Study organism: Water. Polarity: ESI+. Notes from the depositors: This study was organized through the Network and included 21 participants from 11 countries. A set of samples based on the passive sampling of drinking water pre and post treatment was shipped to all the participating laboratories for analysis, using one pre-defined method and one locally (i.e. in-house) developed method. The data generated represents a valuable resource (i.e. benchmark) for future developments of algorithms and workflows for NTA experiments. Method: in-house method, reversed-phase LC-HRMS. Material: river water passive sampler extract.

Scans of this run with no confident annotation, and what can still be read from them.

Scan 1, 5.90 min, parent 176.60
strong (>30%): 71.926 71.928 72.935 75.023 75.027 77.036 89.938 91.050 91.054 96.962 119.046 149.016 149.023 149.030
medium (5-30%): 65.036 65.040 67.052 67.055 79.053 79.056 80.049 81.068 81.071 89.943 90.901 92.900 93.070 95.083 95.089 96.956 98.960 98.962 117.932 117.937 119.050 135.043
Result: Formula: undetermined. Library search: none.

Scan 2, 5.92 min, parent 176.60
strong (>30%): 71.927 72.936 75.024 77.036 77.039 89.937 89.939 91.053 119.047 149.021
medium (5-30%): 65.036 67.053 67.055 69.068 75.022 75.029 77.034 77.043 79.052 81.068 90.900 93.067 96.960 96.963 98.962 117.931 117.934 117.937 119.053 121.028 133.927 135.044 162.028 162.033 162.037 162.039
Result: Formula: undetermined. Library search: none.

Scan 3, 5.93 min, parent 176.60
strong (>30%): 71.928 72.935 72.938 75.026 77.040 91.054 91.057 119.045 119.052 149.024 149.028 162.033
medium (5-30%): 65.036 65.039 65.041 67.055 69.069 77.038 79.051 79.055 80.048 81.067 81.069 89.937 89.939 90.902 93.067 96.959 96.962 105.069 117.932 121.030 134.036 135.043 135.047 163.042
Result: Formula: undetermined. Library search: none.

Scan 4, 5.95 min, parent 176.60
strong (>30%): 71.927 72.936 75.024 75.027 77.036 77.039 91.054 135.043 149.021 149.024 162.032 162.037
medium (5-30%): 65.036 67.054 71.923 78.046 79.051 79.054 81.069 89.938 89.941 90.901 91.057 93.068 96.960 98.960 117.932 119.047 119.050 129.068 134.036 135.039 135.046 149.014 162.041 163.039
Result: Formula: undetermined. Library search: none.

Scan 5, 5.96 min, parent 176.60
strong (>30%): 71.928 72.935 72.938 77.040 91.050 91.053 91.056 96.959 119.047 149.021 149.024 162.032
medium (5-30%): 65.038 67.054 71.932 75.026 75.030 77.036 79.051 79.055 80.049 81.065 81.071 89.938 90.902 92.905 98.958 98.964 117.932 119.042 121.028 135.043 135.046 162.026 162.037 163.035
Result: Formula: undetermined. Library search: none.

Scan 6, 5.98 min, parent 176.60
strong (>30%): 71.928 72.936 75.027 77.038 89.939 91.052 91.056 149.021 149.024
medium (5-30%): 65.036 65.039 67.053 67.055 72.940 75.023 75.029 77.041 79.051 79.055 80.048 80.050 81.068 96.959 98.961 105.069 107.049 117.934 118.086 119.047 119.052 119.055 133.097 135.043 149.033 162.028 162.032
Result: Formula: undetermined. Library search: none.

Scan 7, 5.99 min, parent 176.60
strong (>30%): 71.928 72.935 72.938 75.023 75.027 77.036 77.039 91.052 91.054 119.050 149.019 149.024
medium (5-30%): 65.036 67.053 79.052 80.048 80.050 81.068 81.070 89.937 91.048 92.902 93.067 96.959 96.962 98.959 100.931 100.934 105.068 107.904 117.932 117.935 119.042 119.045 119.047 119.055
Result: Formula: undetermined. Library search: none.

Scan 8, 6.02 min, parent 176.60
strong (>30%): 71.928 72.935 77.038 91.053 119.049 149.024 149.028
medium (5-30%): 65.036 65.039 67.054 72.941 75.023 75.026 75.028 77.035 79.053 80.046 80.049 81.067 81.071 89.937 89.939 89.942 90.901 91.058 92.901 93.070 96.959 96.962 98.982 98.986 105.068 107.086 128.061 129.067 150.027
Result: Formula: undetermined. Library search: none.

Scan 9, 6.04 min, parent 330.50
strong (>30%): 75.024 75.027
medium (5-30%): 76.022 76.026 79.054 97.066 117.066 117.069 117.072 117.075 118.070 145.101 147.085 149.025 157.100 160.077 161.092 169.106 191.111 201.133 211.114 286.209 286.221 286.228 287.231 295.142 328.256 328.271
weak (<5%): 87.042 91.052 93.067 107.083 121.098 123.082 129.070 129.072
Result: By mass alone: 117.066 C4H9N2O2+, 79.054 C6H7+. Formula: undetermined. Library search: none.

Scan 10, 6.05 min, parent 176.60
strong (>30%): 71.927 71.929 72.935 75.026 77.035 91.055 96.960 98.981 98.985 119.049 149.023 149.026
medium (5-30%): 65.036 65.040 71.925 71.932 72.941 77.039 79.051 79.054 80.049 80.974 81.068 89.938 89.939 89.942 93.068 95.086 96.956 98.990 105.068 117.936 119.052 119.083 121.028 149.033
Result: Formula: undetermined. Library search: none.

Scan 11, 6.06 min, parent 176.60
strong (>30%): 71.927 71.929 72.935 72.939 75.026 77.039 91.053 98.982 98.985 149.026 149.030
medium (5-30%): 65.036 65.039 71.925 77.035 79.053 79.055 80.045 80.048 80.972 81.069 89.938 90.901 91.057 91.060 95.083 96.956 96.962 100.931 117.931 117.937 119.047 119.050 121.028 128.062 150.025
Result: Formula: undetermined. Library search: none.

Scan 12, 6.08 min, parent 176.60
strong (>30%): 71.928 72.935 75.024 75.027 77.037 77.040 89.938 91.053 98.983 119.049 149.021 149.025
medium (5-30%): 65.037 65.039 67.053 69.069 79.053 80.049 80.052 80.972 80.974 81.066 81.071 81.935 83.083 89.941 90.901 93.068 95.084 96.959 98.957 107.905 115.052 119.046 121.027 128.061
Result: Formula: undetermined. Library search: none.

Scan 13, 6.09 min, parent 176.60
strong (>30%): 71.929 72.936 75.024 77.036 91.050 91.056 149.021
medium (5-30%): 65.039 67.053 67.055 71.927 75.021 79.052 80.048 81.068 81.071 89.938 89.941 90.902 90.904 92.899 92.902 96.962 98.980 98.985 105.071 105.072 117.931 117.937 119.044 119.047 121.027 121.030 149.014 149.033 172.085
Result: Formula: undetermined. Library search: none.

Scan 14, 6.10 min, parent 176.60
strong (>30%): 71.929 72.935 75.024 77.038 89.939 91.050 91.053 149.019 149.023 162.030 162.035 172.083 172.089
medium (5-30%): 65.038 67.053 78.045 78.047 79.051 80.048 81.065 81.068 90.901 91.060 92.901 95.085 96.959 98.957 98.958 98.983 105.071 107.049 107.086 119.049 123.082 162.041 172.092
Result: Formula: undetermined. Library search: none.

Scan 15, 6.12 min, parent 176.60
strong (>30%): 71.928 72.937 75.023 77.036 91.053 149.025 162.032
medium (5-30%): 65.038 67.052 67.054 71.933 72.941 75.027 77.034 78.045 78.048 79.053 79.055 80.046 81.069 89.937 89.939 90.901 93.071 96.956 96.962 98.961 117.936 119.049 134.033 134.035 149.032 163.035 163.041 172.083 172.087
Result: Formula: undetermined. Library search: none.

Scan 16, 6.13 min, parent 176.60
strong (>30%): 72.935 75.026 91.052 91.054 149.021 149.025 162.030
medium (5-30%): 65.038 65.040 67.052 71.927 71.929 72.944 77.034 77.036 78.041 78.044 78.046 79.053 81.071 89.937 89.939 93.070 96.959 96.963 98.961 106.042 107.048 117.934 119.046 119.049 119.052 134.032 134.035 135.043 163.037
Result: Formula: undetermined. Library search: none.
